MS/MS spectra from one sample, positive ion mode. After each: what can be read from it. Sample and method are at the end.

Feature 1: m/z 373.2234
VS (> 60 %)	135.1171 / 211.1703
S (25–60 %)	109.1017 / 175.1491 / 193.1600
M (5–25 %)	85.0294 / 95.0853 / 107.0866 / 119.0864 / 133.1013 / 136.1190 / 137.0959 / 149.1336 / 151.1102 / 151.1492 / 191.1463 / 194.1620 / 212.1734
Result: Likely formula C19H32O7 ([M+H]+, ion C19H33O7+). Likely class: Fatty Acyls. Confidence 0.97. tR 177 s.
Assigned peaks: 85.0294 C4H5O2+ | 95.0853 C7H11+ | 107.0866 C8H11+ | 109.1017 C8H13+ | 119.0864 C9H11+ | 133.1013 C10H13+ | 135.1171 C10H15+ | 137.0959 C9H13O+ | 149.1336 C11H17+ | 151.1492 C11H19+ | 175.1491 C13H19+ | 193.1600 C13H21O+ | 211.1703 C13H23O2+
Ranked candidates for C19H32O7 [M+H]+: CC1=CC(=O)CC(C)(C)C1CCC(C)OC1OC(CO)C(O)C(O)C1O (0.12) | none of these (0.88)

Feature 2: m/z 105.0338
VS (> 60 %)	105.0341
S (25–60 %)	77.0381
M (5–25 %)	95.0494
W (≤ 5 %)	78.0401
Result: Ion formula C7H5O+; adduct and structure open. This scan alone may not settle the call. Confidence 0.95. tR 187 s.
Assigned peaks: 77.0381 C6H5+ (CO lost) | 105.0341 C7H5O+ (precursor)
Ranked candidates for C7H4O [M+H]+: bicyclo[3.1.0]hexa-1,3,5-triene-2-carbaldehyde, O=Cc1ccc2cc1-2 (0.06) | bicyclo[2.2.1]hepta-1(6),3,5-trien-2-one, O=C1C=C2C=C=C1C2 (0.04) | hept-1-en-3,5-diyn-1-one, CC#CC#CC=C=O (0.03) | none of these (0.87)

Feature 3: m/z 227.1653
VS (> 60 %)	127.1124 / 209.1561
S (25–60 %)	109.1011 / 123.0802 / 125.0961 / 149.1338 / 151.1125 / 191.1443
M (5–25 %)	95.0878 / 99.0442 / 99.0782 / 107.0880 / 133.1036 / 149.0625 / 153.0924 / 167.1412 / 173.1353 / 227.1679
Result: Likely formula C13H22O3 ([M+H]+, ion C13H23O3+). Confidence 0.88. tR 177 s.
Assigned peaks: 99.0442 C5H7O2+ | 109.1011 C8H13+ | 123.0802 C8H11O+ | 125.0961 C8H13O+ | 127.1124 C8H15O+ | 149.1338 C11H17+ (C2H6O3 lost) | 151.1125 C10H15O+ (C3H8O2 lost) | 153.0924 C9H13O2+ (C4H10O lost) | 191.1443 C13H19O+ (2 H2O lost)
Ranked candidates for C13H22O3 [M+H]+: 6,6-dimethyl-2,5,10-undecanetrione, CC(=O)CCCC(C)(C)C(=O)CCC(C)=O (0.19) | none of these (0.81)

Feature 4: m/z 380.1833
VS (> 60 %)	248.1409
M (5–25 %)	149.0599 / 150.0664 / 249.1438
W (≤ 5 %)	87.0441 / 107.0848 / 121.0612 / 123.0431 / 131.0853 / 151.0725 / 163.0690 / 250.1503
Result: Likely CCCCCC(=O)Cc1cnc2ccn(C3OC(CO)C(O)C3O)c(=O)n12 (C18H25N3O6, [M+H]+). Likely class: Pyrimidine nucleosides. Confidence 0.76. tR 177 s.
Assigned peaks: 149.0599 C9H9O2+ | 150.0664 C7H8N3O+ | 248.1409 C13H18N3O2+
Ranked candidates for C18H25N3O6 [M+H]+: CCCCCC(=O)Cc1cnc2ccn(C3OC(CO)C(O)C3O)c(=O)n12 (0.76) | none of these (0.24)

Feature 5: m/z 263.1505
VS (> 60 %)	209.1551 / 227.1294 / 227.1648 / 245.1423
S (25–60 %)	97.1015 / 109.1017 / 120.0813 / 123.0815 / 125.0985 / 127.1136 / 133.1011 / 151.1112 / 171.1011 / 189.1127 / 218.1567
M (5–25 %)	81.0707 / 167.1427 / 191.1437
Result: Mass differences fit 2 H2O to 227.1294. Low-mass fragments fit 133.1011 C10H13+, 120.0813 C8H10N+, 109.1017 C8H13+, 97.1015 C7H13+, 81.0707 C6H9+. tR 176 s.

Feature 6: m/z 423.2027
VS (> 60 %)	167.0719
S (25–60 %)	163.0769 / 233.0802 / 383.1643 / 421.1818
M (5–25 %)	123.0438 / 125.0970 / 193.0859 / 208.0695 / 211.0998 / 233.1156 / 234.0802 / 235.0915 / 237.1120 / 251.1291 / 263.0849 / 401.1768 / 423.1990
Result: [M+H]+ of C22H30O8; best candidate, uncertain: 5,5'-Dimethoxysecoisolariciresinol, COc1cc(CC(CO)C(CO)Cc2cc(OC)c(O)c(OC)c2)cc(OC)c1O. Likely class: Dibenzylbutane lignans. This scan alone may not settle the call. Confidence 0.52. tR 179 s.
Assigned peaks: 123.0438 C7H7O2+ | 125.0970 C8H13O+ | 163.0769 C10H11O2+ | 167.0719 C9H11O3+ | 193.0859 C11H13O3+ | 233.0802 C13H13O4+ | 237.1120 C13H17O4+ | 251.1291 C14H19O4+ | 423.1990 C22H31O8+ (precursor)
Ranked candidates for C22H30O8 [M+H]+: 5,5'-Dimethoxysecoisolariciresinol, COc1cc(CC(CO)C(CO)Cc2cc(OC)c(O)c(OC)c2)cc(OC)c1O (0.52) | none of these (0.48)

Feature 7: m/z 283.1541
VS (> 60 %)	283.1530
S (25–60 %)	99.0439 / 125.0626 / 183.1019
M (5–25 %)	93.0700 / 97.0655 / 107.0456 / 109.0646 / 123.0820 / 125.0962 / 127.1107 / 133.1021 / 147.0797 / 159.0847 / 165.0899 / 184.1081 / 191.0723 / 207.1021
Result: Likely formula C15H22O5 ([M+H]+, ion C15H23O5+). tR 181 s.

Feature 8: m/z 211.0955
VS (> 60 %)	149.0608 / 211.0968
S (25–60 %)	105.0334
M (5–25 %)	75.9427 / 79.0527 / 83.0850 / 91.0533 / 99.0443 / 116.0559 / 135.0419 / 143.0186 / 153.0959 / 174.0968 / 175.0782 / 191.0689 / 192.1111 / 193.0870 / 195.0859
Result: [M+H]+ of C11H14O4; best candidate, uncertain: 2-(2-Hydroxyethoxy)ethyl benzoate, O=C(OCCOCCO)c1ccccc1. Likely class: Benzene and substituted derivatives. This scan alone may not settle the call. Confidence 0.70. tR 179 s.
Assigned peaks: 83.0850 C6H11+ | 99.0443 C5H7O2+ | 105.0334 C7H5O+ | 149.0608 C9H9O2+ (C2H6O2 lost) | 193.0870 C11H13O3+ (H2O lost) | 211.0968 C11H15O4+ (precursor)
Ranked candidates for C11H14O4 [M+H]+: 2-(2-Hydroxyethoxy)ethyl benzoate, O=C(OCCOCCO)c1ccccc1 (0.70) | none of these (0.30)

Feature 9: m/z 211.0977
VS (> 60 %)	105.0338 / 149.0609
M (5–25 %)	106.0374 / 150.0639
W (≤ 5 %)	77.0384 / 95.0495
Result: Likely 2-(2-Hydroxyethoxy)ethyl benzoate, O=C(OCCOCCO)c1ccccc1 (C11H14O4, [M+H]+). Likely class: Benzene and substituted derivatives. Confidence 0.76. tR 186 s.
Assigned peaks: 77.0384 C6H5+ phenyl | 105.0338 C7H5O+ benzoyl | 149.0609 C9H9O2+ (C2H6O2 lost)
Ranked candidates for C11H14O4 [M+H]+: 2-(2-Hydroxyethoxy)ethyl benzoate, O=C(OCCOCCO)c1ccccc1 (0.76) | none of these (0.24)

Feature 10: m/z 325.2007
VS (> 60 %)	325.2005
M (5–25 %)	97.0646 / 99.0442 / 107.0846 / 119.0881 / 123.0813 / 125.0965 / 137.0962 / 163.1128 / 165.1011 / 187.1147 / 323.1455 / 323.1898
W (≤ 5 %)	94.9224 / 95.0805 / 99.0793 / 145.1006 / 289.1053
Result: Best ion formula, uncertain: C18H29O5+. tR 183 s.

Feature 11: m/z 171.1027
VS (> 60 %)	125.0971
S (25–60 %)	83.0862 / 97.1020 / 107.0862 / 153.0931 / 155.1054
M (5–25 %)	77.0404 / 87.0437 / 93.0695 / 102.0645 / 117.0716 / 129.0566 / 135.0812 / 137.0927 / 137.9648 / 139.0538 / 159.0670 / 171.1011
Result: Likely formula C9H14O3 ([M+H]+, ion C9H15O3+). Confidence 0.75. tR 180 s.
Assigned peaks: 83.0862 C6H11+ (C3H4O3 lost) | 87.0437 C4H7O2+ (C5H8O lost) | 93.0695 C7H9+ (C2H6O3 lost) | 97.1020 C7H13+ (C2H2O3 lost) | 107.0862 C8H11+ (CH2O2 + H2O lost) | 125.0971 C8H13O+ (CH2O2 lost) | 135.0812 C9H11O+ (2 H2O lost) | 171.1011 C9H15O3+ (precursor)
Ranked candidates for C9H14O3 [M+H]+: 3-butyl-3-methyloxolane-2,5-dione, CCCCC1(C)CC(=O)OC1=O (0.07) | 3,3,4,4-tetramethyloxane-2,6-dione, CC1(C)CC(=O)OC(=O)C1(C)C (0.05) | none of these (0.88)

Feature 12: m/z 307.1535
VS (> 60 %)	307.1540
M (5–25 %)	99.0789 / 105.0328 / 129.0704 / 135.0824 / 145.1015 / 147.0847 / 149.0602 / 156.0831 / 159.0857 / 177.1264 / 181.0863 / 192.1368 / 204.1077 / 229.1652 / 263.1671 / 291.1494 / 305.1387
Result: Best ion formula, uncertain: C17H23O5+. tR 183 s.

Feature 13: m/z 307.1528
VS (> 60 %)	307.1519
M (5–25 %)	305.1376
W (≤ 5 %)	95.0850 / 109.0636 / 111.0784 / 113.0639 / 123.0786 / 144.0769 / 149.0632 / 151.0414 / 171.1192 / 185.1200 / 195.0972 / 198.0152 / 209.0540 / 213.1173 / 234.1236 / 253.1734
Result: Best ion formula, uncertain: C15H24NaO5+. This scan alone may not settle the call. tR 180 s.

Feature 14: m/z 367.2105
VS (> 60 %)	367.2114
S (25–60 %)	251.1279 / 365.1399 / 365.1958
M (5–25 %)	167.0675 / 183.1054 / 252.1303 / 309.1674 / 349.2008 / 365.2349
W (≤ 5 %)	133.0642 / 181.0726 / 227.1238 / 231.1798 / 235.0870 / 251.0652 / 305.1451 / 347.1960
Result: Best ion formula, uncertain: C18H32NaO6+. This scan alone may not settle the call. tR 183 s.

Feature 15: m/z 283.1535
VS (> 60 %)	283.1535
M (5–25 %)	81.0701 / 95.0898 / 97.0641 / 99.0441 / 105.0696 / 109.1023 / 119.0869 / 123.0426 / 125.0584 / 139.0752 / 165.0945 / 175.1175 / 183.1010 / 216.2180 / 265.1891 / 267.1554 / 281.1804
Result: Best ion formula, uncertain: C15H23O5+. tR 182 s.

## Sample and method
Source: Homo sapiens
Mass spectrometer: maXis
Preparation in this study: Stool extracted with ethanol/methanol, diluted 2x, injected in 50% MeOH. Bruker maXis Impact, C18 reversed-phase UHPLC, positive-mode LC-MS/MS.
Extract: 90% EtOH
Treatment: antibiotic use within <1 month
Clinical group: vaginal birth
Material: stool
Data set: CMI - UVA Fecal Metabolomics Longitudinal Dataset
Keywords: CMI, GNPS, Fecal, Metabolomics
